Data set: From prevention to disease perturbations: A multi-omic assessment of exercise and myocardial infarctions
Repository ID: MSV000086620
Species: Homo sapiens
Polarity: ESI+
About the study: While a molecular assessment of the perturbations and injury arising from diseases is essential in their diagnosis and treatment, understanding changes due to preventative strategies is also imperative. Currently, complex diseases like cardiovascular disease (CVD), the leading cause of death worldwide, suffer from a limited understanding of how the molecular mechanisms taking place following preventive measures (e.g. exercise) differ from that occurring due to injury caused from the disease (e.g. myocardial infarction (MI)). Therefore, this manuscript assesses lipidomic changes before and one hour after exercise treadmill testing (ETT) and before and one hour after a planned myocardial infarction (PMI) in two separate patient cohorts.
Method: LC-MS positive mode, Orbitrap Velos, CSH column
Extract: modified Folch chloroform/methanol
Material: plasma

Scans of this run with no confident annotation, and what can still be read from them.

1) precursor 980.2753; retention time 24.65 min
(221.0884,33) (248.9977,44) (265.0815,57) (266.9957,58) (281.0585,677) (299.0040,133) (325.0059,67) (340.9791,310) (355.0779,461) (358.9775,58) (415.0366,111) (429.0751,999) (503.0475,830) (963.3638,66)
Likely siloxane background ion. This scan alone may not settle the call.

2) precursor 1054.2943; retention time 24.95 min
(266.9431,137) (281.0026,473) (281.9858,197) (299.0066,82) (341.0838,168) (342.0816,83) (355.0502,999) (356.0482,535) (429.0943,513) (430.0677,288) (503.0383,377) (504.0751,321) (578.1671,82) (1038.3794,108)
Likely siloxane background ion. This scan alone may not settle the call.

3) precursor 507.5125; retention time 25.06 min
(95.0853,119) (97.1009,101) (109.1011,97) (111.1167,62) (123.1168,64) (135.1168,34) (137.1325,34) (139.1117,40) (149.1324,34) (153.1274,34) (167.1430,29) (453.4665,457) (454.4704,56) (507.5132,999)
Best ion formula, uncertain: C34H67O2+.
Peaks:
m/z 95.0853 C7H11+
m/z 97.1009 C7H13+
m/z 109.1011 C8H13+
m/z 111.1167 C8H15+
m/z 123.1168 C9H15+
m/z 135.1168 C10H15+
m/z 137.1325 C10H17+
m/z 139.1117 C9H15O+
m/z 149.1324 C11H17+
m/z 153.1274 C10H17O+
m/z 167.1430 C11H19O+
m/z 453.4665 C30H61O2+ loss of C4H6
m/z 507.5132 C34H67O2+ (precursor)

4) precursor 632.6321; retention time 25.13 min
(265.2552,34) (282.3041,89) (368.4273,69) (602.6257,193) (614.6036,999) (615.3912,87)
Best ion formula, uncertain: C42H82NO2+. This scan alone may not settle the call.

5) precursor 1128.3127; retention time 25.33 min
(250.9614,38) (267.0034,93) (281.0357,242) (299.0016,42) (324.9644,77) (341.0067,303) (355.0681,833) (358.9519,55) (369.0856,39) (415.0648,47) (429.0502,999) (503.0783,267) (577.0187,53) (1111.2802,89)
Likely siloxane background ion. This scan alone may not settle the call.

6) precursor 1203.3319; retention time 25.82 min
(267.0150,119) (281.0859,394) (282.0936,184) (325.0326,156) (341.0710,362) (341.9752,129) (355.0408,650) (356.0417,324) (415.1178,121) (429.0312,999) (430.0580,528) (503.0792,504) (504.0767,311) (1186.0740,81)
Likely siloxane background ion. This scan alone may not settle the call.

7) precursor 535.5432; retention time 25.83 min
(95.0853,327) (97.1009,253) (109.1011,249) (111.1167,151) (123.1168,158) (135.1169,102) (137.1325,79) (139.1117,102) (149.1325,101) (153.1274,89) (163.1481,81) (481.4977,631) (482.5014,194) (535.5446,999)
Likely inorganic or metal-containing ion. This scan alone may not settle the call.

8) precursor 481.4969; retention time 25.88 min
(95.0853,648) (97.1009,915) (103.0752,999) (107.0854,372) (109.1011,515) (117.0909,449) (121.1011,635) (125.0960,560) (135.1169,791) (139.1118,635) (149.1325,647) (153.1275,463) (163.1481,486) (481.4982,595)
Best ion formula, uncertain: C32H65O2+. Class: Fatty Acyls.
Peaks:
m/z 95.0853 C7H11+
m/z 97.1009 C7H13+
m/z 103.0752 C5H11O2+
m/z 107.0854 C8H11+
m/z 109.1011 C8H13+
m/z 117.0909 C6H13O2+
m/z 121.1011 C9H13+
m/z 125.0960 C8H13O+
m/z 135.1169 C10H15+
m/z 139.1118 C9H15O+
m/z 149.1325 C11H17+
m/z 153.1275 C10H17O+
m/z 163.1481 C12H19+
m/z 481.4982 C32H65O2+ (precursor)

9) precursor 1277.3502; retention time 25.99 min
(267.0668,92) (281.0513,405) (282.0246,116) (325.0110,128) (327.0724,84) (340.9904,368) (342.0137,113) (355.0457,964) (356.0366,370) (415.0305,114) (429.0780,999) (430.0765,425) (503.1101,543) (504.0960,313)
Likely siloxane background ion. This scan alone may not settle the call.

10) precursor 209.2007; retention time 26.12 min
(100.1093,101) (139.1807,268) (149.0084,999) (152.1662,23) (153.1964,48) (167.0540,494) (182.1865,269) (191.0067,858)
Ion formula C13H25N2+; adduct and structure open. This scan alone may not settle the call. Much of the strong signal is not assigned to this ion.

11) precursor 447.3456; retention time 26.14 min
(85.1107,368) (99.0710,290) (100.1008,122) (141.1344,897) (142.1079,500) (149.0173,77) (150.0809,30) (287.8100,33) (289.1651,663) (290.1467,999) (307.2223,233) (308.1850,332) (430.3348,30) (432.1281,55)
Best ion formula, uncertain: C28H47O4+. This scan alone may not settle the call. Much of the strong signal is not assigned to this ion.

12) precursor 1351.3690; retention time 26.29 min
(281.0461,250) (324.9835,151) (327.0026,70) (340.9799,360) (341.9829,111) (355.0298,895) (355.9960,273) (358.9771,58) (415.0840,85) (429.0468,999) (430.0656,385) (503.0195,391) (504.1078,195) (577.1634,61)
Likely siloxane background ion. This scan alone may not settle the call.

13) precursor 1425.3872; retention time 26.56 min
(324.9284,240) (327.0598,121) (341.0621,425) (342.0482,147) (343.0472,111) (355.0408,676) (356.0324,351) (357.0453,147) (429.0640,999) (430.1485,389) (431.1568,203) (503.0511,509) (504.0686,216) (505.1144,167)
Likely siloxane background ion. This scan alone may not settle the call.

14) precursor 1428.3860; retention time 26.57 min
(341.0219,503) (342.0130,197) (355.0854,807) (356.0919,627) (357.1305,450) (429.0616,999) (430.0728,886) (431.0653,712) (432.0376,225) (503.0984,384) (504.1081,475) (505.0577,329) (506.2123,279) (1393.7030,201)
Likely siloxane background ion. This scan alone may not settle the call.

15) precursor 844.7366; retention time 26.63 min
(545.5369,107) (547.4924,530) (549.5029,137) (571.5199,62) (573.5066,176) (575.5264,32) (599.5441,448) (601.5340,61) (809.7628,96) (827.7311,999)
Best ion formula, uncertain: C53H98NO6+.

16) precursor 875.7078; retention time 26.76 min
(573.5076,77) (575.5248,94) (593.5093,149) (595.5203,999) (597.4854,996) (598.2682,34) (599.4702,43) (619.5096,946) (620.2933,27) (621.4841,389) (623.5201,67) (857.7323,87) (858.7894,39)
Likely formula C55H96O6 ([M+Na]+, ion C55H96NaO6+). This scan alone may not settle the call.
Peaks:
m/z 573.5076 C34H69O6+
m/z 575.5248 C34H71O6+
m/z 593.5093 C35H70NaO5+
m/z 619.5096 C42H67O3+
m/z 621.4841 C39H66NaO4+
m/z 623.5201 C36H72NaO6+

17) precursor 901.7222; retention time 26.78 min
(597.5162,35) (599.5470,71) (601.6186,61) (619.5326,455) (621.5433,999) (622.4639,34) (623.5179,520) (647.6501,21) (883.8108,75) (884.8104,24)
Likely formula C57H98O6 ([M+Na]+, ion C57H98NaO6+). This scan alone may not settle the call.
Peaks:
m/z 623.5179 C43H68NaO+

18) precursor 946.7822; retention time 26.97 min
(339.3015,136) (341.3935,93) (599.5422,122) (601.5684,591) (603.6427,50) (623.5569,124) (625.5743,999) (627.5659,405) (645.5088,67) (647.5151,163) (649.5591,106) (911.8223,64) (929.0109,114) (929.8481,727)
Best ion formula, uncertain: C61H104NO6+.
Peaks:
m/z 601.5684 C44H73+
m/z 603.6427 C42H83O+
m/z 623.5569 C46H71+
m/z 625.5743 C39H77O5+
m/z 645.5088 C40H69O6+

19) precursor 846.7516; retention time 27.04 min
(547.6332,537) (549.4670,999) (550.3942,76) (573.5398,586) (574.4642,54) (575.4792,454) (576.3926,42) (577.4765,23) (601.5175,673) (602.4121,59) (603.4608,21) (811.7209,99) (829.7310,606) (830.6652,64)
Ion formula C53H100NO6+; adduct and structure open. This scan alone may not settle the call. Much of the strong signal is not assigned to this ion.

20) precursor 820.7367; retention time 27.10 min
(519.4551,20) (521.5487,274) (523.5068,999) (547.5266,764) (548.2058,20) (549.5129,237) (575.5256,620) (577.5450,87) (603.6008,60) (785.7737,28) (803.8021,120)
Best ion formula, uncertain: C51H98NO6+. This scan alone may not settle the call.
Peaks:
m/z 523.5068 C34H67O3+
m/z 575.5256 C34H71O6+

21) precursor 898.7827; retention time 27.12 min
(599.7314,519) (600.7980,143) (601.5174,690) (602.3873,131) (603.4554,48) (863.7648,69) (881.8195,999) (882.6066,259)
Best ion formula, uncertain: C57H104NO6+. Much of the strong signal is not assigned to this ion.

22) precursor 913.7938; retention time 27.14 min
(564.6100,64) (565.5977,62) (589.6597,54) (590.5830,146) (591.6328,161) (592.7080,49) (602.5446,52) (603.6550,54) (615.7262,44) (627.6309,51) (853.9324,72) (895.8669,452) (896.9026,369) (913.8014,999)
Best ion formula, uncertain: C57H105N2O6+. This ion alone may not settle the call.

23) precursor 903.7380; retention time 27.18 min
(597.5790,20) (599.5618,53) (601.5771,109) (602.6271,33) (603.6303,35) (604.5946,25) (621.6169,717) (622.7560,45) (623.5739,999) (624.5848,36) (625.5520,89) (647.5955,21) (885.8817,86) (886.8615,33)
Likely formula C57H100O6 ([M+Na]+, ion C57H100NaO6+). This scan alone may not settle the call.
Peaks:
m/z 599.5618 C37H75O5+
m/z 601.5771 C37H77O5+
m/z 621.6169 C41H81O3+

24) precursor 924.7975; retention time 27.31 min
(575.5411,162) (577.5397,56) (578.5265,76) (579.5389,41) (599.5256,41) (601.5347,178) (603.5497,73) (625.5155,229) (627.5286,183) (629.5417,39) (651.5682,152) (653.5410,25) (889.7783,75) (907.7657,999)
Ion formula C59H106NO6+; adduct and structure open.

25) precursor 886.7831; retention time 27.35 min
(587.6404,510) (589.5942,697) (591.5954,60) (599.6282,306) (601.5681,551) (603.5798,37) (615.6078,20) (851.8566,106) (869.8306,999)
Best ion formula, uncertain: C56H104NO6+.

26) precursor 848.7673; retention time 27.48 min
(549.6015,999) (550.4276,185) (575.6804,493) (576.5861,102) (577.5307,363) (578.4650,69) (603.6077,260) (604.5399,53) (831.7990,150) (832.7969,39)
Best ion formula, uncertain: C53H102NO6+.

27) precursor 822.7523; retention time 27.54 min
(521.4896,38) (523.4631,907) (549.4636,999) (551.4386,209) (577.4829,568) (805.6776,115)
Best ion formula, uncertain: C51H100NO6+. Much of the strong signal is not assigned to this ion.

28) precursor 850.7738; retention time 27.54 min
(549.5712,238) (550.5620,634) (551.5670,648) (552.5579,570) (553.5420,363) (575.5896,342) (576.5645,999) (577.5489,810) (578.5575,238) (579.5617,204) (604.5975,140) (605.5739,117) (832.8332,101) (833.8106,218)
Best ion formula, uncertain: C53H102NO6+. What was isolated is the M+2 isotope of that ion.

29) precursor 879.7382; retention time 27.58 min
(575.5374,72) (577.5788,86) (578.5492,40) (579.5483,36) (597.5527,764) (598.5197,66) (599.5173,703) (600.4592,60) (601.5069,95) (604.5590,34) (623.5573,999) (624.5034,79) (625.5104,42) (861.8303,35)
Ion formula C55H100NaO6+; adduct and structure open. This scan alone may not settle the call.
